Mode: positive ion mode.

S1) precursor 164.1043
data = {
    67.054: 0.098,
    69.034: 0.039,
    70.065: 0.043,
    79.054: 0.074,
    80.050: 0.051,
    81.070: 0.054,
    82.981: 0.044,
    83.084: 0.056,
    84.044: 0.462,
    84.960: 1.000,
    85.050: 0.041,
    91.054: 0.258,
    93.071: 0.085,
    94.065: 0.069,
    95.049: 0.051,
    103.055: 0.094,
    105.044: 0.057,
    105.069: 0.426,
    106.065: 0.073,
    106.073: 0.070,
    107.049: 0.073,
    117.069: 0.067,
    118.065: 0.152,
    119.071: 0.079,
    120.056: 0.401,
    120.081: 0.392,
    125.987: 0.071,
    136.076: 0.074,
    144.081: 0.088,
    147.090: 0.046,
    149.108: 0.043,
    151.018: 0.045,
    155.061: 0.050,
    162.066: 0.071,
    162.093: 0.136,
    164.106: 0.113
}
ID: Ion formula probably C10H14NO+. Confidence 0.80. RT 12.7 min.
Peak formulas, by exact mass: 164.106 = C10H14NO+ precursor | 136.076 = C8H10NO+ (loss of C2H4) | 120.081 = C8H10N+ (loss of C2H4O) | 118.065 = C8H8N+ (loss of C2H6O) | 107.049 = C7H7O+ (loss of C3H7N) | 106.065 = C7H8N+ (loss of C3H6O) | 105.069 = C8H9+ (loss of C2H5NO) | 103.055 = C8H7+ (loss of C2H7NO) | 95.049 = C6H7O+ (loss of C4H7N) | 94.065 = C6H8N+ (loss of C4H6O) | 93.071 = C7H9+ (loss of C3H5NO) | 91.054 = C7H7+ (loss of C3H7NO) | 84.044 = C4H6NO+ (loss of C6H8) | 81.070 = C6H9+ (loss of C4H5NO) | 80.050 = C5H6N+ (loss of C5H8O) | 79.054 = C6H7+ (loss of C4H7NO) | 70.065 = C4H8N+ (loss of C6H6O) | 67.054 = C5H7+ (loss of C5H7NO)

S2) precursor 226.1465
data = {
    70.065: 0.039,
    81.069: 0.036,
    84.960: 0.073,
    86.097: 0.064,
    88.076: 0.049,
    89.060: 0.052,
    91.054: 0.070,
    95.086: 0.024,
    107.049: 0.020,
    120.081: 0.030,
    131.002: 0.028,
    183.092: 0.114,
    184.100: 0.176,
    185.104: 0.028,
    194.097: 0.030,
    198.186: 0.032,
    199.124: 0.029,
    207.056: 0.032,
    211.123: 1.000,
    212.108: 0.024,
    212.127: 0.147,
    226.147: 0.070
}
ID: Losses from the precursor: C3H6 to 184.100. RT 12.8 min.

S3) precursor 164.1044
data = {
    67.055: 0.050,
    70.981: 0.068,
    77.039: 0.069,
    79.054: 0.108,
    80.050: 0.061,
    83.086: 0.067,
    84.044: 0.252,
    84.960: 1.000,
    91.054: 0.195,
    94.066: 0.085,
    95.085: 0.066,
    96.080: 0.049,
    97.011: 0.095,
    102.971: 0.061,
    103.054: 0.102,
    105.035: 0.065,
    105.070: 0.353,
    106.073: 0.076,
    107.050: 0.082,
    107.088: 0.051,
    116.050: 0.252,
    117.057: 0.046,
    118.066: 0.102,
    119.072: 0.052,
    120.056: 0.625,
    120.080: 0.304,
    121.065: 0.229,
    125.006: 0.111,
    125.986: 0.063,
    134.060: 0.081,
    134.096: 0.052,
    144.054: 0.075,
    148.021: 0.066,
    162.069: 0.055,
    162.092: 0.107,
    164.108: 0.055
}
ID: Ion formula probably C10H14NO+. Confidence 0.80. RT 12.8 min.
Peak formulas, by exact mass: 164.108 = C10H14NO+ precursor | 134.060 = C8H8NO+ (loss of C2H6) | 121.065 = C8H9O+ (loss of C2H5N) | 120.080 = C8H10N+ (loss of C2H4O) | 120.056 = C8H8O+• | 118.066 = C8H8N+ (loss of C2H6O) | 116.050 = C8H6N+ (loss of C2H8O) | 107.050 = C7H7O+ (loss of C3H7N) | 105.070 = C8H9+ (loss of C2H5NO) | 105.035 = C7H5O+ (loss of C3H9N) | 103.054 = C8H7+ (loss of C2H7NO) | 96.080 = C6H10N+ (loss of C4H4O) | 91.054 = C7H7+ (loss of C3H7NO) | 84.044 = C4H6NO+ (loss of C6H8) | 83.086 = C6H11+ (loss of C4H3NO) | 80.050 = C5H6N+ (loss of C5H8O) | 79.054 = C6H7+ (loss of C4H7NO) | 77.039 = C6H5+ (loss of C4H9NO) | 67.055 = C5H7+ (loss of C5H7NO)

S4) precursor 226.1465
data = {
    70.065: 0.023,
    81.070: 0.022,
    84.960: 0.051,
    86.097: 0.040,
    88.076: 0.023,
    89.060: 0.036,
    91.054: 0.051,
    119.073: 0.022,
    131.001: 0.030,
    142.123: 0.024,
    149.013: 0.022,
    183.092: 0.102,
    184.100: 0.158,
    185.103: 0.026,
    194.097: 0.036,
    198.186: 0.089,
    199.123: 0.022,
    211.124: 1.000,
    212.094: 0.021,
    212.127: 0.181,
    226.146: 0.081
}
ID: Losses from the precursor: C3H6 to 184.100. RT 12.8 min.

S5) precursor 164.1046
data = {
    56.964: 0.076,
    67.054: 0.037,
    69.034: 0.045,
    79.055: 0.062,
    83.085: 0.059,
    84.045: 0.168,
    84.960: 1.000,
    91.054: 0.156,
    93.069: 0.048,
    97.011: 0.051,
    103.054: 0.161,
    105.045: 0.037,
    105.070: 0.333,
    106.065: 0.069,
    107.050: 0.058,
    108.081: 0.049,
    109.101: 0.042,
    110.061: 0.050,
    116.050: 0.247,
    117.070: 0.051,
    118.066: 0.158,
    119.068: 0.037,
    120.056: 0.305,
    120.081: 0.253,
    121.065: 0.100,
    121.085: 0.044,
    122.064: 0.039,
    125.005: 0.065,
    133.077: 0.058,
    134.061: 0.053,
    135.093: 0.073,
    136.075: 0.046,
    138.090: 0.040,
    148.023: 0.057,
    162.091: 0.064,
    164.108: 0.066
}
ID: Ion formula probably C10H14NO+. Confidence 0.80. RT 12.8 min.
Peak formulas, by exact mass: 164.108 = C10H14NO+ precursor | 136.075 = C8H10NO+ (loss of C2H4) | 134.061 = C8H8NO+ (loss of C2H6) | 121.065 = C8H9O+ (loss of C2H5N) | 120.081 = C8H10N+ (loss of C2H4O) | 118.066 = C8H8N+ (loss of C2H6O) | 117.070 = C9H9+ (loss of CH5NO) | 116.050 = C8H6N+ (loss of C2H8O) | 110.061 = C6H8NO+ (loss of C4H6) | 109.101 = C8H13+ (loss of C2HNO) | 108.081 = C7H10N+ (loss of C3H4O) | 107.050 = C7H7O+ (loss of C3H7N) | 106.065 = C7H8N+ (loss of C3H6O) | 105.070 = C8H9+ (loss of C2H5NO) | 103.054 = C8H7+ (loss of C2H7NO) | 93.069 = C7H9+ (loss of C3H5NO) | 91.054 = C7H7+ (loss of C3H7NO) | 84.045 = C4H6NO+ (loss of C6H8) | 83.085 = C6H11+ (loss of C4H3NO) | 79.055 = C6H7+ (loss of C4H7NO) | 69.034 = C4H5O+ (loss of C6H9N)

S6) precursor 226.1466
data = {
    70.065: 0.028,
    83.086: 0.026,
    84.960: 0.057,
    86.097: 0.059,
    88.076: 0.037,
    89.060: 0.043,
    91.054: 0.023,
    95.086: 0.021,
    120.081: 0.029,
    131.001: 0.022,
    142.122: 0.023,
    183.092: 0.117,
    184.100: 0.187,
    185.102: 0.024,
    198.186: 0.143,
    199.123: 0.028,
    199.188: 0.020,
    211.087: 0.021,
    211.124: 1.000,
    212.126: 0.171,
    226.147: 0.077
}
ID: Losses from the precursor: C3H6 to 184.100. RT 12.9 min.

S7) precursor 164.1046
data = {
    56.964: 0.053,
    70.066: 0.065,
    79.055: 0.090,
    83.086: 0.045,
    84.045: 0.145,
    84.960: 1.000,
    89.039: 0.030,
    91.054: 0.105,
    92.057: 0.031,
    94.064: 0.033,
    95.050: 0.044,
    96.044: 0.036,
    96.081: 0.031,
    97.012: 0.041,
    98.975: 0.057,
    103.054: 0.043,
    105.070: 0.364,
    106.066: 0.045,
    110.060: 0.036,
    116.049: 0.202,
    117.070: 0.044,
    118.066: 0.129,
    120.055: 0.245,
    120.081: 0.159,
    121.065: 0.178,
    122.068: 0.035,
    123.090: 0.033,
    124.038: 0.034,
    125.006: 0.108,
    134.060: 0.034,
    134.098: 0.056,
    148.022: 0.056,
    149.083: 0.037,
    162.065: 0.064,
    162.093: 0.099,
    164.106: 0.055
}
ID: Ion formula probably C10H14NO+. RT 12.9 min.

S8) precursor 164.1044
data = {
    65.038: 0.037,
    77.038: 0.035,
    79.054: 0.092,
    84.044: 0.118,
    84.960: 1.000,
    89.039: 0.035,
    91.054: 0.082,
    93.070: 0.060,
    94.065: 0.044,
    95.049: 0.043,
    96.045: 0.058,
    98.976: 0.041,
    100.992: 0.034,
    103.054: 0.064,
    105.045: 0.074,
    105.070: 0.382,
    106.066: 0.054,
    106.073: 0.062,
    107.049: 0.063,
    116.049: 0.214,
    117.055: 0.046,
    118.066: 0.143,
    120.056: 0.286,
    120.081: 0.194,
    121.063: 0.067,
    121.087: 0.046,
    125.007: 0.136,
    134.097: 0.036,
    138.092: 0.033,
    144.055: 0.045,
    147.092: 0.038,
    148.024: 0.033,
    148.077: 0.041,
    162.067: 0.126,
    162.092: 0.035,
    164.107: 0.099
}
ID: Ion formula probably C10H14NO+. RT 12.9 min.

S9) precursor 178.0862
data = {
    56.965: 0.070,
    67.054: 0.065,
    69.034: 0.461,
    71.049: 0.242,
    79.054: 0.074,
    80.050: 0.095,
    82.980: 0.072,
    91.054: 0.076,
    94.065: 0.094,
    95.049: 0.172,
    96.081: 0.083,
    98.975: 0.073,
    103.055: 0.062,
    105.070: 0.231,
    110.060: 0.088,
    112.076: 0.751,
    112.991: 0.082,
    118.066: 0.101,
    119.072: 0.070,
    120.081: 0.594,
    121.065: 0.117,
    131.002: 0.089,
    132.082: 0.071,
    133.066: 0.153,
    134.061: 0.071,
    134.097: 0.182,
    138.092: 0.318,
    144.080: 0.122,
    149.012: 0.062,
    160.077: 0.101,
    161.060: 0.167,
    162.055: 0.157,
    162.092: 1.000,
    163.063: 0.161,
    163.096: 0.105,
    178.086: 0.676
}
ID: Ion formula C10H12NO2+; adduct and structure open. Confidence 1.00. RT 12.9 min.
Peak formulas, by exact mass: 178.086 = C10H12NO2+ precursor | 163.063 = C9H9NO2+• | 162.055 = C9H8NO2+ (loss of CH4) | 161.060 = C10H9O2+ (loss of NH3) | 160.077 = C10H10NO+ (loss of H2O) | 134.097 = C9H12N+ (loss of CO2) | 134.061 = C8H8NO+ (loss of C2H4O) | 133.066 = C9H9O+ (loss of CH3NO) | 132.082 = C9H10N+ (loss of CH2O2) | 121.065 = C8H9O+ (loss of C2H3NO) | 120.081 = C8H10N+ (loss of C2H2O2) | 118.066 = C8H8N+ (loss of C2H4O2) | 112.076 = C6H10NO+ (loss of C4H2O) | 110.060 = C6H8NO+ (loss of C4H4O) | 105.070 = C8H9+ (loss of C2H3NO2) | 103.055 = C8H7+ (loss of C2H5NO2) | 96.081 = C6H10N+ (loss of C4H2O2) | 95.049 = C6H7O+ (loss of C4H5NO) | 94.065 = C6H8N+ (loss of C4H4O2) | 91.054 = C7H7+ (loss of C3H5NO2) | 80.050 = C5H6N+ (loss of C5H6O2) | 79.054 = C6H7+ (loss of C4H5NO2) | 71.049 = C4H7O+ (loss of C6H5NO) | 69.034 = C4H5O+ (loss of C6H7NO) | 67.054 = C5H7+ (loss of C5H5NO2)

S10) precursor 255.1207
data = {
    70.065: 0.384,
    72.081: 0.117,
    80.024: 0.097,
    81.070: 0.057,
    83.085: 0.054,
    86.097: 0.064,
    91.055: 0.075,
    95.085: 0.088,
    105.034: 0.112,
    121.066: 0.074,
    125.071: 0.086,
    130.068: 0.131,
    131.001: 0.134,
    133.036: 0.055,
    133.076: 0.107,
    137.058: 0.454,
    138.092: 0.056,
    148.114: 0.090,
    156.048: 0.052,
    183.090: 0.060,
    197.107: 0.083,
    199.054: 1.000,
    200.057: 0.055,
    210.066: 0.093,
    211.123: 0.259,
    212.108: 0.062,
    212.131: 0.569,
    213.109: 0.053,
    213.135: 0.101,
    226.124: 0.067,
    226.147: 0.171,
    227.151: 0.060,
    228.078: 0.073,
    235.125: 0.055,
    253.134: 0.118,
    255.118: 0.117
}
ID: Fragments with one fitting formula: 138.092 C8H12NO+, 133.076 C8H9N2+, 95.085 C7H11+, 91.055 C7H7+, 86.097 C5H12N+, 83.085 C6H11+, 81.070 C6H9+, 80.024 C3H2N3+, 72.081 C4H10N+, 70.065 C4H8N+. Commonly read as 70.065 (proline immonium), though other structures fit. RT 13.1 min.

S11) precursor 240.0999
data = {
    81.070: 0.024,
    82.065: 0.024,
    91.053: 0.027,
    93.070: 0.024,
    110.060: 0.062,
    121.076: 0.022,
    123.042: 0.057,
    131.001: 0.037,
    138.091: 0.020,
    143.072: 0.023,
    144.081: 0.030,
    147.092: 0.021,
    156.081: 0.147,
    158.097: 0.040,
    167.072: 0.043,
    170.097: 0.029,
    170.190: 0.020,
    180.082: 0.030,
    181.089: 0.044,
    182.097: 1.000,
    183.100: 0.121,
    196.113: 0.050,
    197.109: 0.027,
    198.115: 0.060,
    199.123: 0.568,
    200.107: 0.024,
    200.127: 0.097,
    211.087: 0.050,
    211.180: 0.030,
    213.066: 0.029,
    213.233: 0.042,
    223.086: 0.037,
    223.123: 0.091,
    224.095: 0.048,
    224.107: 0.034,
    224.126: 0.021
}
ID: Probably not a sample metabolite as such: calcium adduct ion, CaC7H19N3O2Na+. Confidence 0.55. RT 13.1 min.

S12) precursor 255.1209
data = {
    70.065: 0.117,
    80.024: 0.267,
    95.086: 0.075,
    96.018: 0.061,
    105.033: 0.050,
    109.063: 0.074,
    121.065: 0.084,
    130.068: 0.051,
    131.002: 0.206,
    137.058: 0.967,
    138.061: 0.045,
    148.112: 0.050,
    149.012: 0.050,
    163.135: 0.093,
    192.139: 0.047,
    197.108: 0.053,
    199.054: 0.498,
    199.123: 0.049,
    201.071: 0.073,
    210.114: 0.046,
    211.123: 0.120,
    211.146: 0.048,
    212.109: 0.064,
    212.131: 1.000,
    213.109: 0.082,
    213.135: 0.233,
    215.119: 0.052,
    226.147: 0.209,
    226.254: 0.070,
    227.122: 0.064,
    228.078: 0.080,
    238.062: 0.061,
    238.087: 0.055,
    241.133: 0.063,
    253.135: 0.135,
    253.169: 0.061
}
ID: Fragments with one fitting formula: 148.112 C10H14N+, 95.086 C7H11+, 80.024 C3H2N3+, 70.065 C4H8N+. RT 13.1 min.

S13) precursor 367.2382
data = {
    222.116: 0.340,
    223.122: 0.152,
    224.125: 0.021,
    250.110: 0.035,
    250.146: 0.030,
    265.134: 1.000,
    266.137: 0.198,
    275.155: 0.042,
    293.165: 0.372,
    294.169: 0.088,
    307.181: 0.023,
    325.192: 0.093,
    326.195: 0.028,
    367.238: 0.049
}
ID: Ion formula probably C23H31N2O2+. Confidence 0.51. RT 13.1 min.
Peak formulas, by exact mass: 367.238 = C23H31N2O2+ precursor | 325.192 = C20H25N2O2+ (loss of C3H6) | 293.165 = C19H21N2O+ (loss of C4H10O) | 265.134 = C17H17N2O+ (loss of C6H14O) | 223.122 = C15H15N2+ (loss of C8H16O2) | 222.116 = C15H14N2+•

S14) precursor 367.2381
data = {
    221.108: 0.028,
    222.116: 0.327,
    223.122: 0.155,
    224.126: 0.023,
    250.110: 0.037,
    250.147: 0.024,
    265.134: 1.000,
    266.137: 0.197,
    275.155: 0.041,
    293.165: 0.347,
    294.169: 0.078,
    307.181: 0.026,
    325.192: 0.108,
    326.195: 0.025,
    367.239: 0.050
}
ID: Ion formula probably C23H31N2O2+. Confidence 0.51. RT 13.1 min.
Peak formulas, by exact mass: 367.239 = C23H31N2O2+ precursor | 325.192 = C20H25N2O2+ (loss of C3H6) | 293.165 = C19H21N2O+ (loss of C4H10O) | 265.134 = C17H17N2O+ (loss of C6H14O) | 223.122 = C15H15N2+ (loss of C8H16O2) | 222.116 = C15H14N2+•

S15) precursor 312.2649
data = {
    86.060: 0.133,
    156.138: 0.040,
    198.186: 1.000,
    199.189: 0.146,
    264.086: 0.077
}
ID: Candidate ion formulas, none certain: C17H34N3O2+ (score 0.32, explains 67%). Fragments with one fitting formula: 86.060 C4H8NO+. RT 13.3 min.

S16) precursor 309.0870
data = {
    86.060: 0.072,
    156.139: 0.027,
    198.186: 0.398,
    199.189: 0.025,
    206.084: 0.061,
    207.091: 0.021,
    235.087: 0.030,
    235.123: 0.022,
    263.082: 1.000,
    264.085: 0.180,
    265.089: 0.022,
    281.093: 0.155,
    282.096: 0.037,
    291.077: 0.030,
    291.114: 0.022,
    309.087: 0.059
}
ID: [M+H]+ of C17H12N2O4, probably Flazin, O=C(O)c1cc2c([nH]c3ccccc32)c(-c2ccc(CO)o2)n1. Class: Harmala alkaloids. Confidence 0.78. RT 13.4 min.
Possible structures for C17H12N2O4 [M+H]+ (probability): Flazin, O=C(O)c1cc2c([nH]c3ccccc32)c(-c2ccc(CO)o2)n1, p=0.78 | other, p=0.22
Peak formulas, by exact mass: 309.087 = C17H13N2O4+ precursor | 281.093 = C16H13N2O3+ (loss of CO) | 263.082 = C16H11N2O2+ (loss of CH2O2)

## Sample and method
Instrument: maXis
Preparation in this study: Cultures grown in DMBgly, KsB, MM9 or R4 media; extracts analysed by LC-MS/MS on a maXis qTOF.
Medium: R4
Run type: medium control
Data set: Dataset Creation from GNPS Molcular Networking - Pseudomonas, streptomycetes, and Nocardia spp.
